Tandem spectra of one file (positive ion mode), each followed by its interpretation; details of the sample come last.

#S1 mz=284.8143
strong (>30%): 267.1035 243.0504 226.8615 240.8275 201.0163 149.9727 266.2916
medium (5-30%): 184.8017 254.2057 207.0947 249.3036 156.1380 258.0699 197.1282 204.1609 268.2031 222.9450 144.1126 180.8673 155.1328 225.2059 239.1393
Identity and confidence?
Formula: undetermined. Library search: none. Retention time: 0.5 min.

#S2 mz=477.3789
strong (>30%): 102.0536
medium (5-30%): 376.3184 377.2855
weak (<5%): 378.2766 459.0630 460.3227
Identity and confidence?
Ranked ion formulas (unconfirmed): C27H49N4O3+ (73% of fragment height). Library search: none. Retention time: 8.4 min.

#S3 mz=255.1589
strong (>30%): 195.1378 [C12H19O2+]
medium (5-30%): 140.1432 193.1586 [C13H21O+] 109.1011 [C8H13+] 151.1477 [C11H19+]
weak (<5%): 123.1168 [C9H15+] 137.0958 [C9H13O+] 191.1426 139.0752 199.0973 237.1471 149.1325 181.0837 182.1529 197.1138 238.2170 153.0901 125.0961 167.1424 138.1270 123.0416 151.1120
Annotation?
Likely formula C14H22O4 ([M+H]+, ion C14H23O4+). Estimated probability 0.87. Retention time: 4.6 min.

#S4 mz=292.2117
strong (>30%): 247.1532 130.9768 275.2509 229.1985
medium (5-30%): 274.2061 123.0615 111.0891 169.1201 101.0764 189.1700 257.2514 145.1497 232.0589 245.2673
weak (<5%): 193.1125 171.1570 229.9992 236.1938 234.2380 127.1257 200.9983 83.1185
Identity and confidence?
Best ion formula, uncertain: C14H30NO5+. Some main peaks are unassigned, so the spectrum may be mixed. Retention time: 4.1 min.

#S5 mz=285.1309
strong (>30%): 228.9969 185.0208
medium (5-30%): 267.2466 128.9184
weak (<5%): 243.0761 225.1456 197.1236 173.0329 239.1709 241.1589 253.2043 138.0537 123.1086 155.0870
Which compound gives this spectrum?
The ion is C12H22NaO6+. A better scan would help confirm this. Some main peaks are unassigned, so the spectrum may be mixed. Retention time: 10.1 min.

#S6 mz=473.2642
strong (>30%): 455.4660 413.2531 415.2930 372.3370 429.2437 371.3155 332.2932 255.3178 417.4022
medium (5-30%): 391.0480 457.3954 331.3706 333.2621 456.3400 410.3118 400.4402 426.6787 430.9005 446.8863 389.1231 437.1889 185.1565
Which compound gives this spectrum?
Formula: undetermined. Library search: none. Retention time: 8.6 min.

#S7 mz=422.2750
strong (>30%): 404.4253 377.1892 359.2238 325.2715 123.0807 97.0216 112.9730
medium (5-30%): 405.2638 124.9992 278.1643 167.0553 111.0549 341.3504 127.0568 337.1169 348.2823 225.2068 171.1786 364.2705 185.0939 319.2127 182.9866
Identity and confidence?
Small ions: 123.0807 C8H11O+, 111.0549 C5H7N2O+. Formula: undetermined. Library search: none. Retention time: 5.3 min.

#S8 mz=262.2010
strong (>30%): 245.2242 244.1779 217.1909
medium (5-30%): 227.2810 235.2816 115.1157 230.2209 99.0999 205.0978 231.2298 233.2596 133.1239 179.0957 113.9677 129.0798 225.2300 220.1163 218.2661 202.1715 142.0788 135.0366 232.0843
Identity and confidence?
Best ion formula, uncertain: C13H28NO4+. Some main peaks are unassigned, so the spectrum may be mixed. Retention time: 5.3 min.

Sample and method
Organism or sample type: Homo sapiens
Acquired on: LTQ Orbitrap Velos
Method: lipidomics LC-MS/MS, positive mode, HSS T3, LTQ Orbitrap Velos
Time: 36 h
Treatment: icMERS-CoV infection
Material: primary lung fibroblasts
Title: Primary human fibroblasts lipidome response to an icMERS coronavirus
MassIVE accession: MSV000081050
